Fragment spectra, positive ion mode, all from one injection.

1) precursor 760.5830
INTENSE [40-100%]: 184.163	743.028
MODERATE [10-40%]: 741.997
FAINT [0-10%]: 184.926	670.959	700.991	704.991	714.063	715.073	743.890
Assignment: Ion formula probably C42H83NO8P+. A better scan would help confirm this. Much of the strong signal is not assigned to this ion. RT = 68.3 min

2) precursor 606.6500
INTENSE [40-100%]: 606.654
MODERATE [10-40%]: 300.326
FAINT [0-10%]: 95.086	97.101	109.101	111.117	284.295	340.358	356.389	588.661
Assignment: Fragments with one fitting formula: 111.117 C8H15+, 109.101 C8H13+, 97.101 C7H13+, 95.086 C7H11+. Candidate ion formulas, none certain: C41H84NO+ (90% of fragment height). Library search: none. RT = 68.6 min

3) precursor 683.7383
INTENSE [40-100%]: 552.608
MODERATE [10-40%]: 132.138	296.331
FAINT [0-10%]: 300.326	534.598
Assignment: Reads as inorganic or metal-containing ion. Confidence 0.80. RT = 68.5 min

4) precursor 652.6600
INTENSE [40-100%]: 310.311 [C20H40NO+]	328.321 [C20H42NO2+]	368.389 [C24H50NO+]
MODERATE [10-40%]: 324.362 [C22H46N+]	352.394 [C24H50N+]	606.656 [C41H84NO+]	634.643
FAINT [0-10%]: 300.290 [C18H38NO2+]	356.389 [C23H50NO+]	396.419 [C26H54NO+]
Assignment: Likely the lipid Cer 42:0;O2 (C42H85NO3, [M+H]+). Confidence 0.83. RT = 68.5 min

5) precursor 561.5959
INTENSE [40-100%]: 95.086 [C7H11+]	97.101 [C7H13+]	109.101 [C8H13+]	111.117 [C8H15+]	123.117 [C9H15+]	137.132 [C10H17+]
MODERATE [10-40%]: 151.148 [C11H19+]	165.164 [C12H21+]	292.300	306.315
Assignment: Ion formula probably C39H77O+. Confidence 0.57. RT = 68.5 min.
Candidates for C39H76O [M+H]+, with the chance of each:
nonatriacont-30-en-2-one, CCCCCCCCC=CCCCCCCCCCCCCCCCCCCCCCCCCCCCC(C)=O 35%
none of these 65%

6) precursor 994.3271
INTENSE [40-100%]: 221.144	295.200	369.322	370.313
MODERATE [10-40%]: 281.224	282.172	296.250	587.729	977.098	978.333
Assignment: Reads as siloxane background ion. A better scan would help confirm this. Confidence 0.93. RT = 68.4 min

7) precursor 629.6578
INTENSE [40-100%]: 629.663 [precursor]
MODERATE [10-40%]: 95.086 [C7H11+]	97.101 [C7H13+]	109.101 [C8H13+]	111.117 [C8H15+]	121.101 [C9H13+]	123.117 [C9H15+]	149.132 [C11H17+]
FAINT [0-10%]: 137.132 [C10H17+]	167.143 [C11H19O+]
Assignment: Ion formula probably C44H85O+. Confidence 0.77. RT = 68.6 min

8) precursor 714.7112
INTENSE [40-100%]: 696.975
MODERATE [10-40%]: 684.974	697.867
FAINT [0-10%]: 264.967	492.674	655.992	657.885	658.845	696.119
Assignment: Ion formula probably C48H92NO2+. Much of the strong signal is not assigned to this ion. RT = 68.6 min

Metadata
Sample origin: Homo sapiens
MS platform: LTQ Orbitrap Velos
Study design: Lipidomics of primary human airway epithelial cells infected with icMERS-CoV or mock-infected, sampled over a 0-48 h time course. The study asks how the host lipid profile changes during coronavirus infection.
Time: 12 h
Material: primary human airway epithelial cells
Treatment: mock infection
Method: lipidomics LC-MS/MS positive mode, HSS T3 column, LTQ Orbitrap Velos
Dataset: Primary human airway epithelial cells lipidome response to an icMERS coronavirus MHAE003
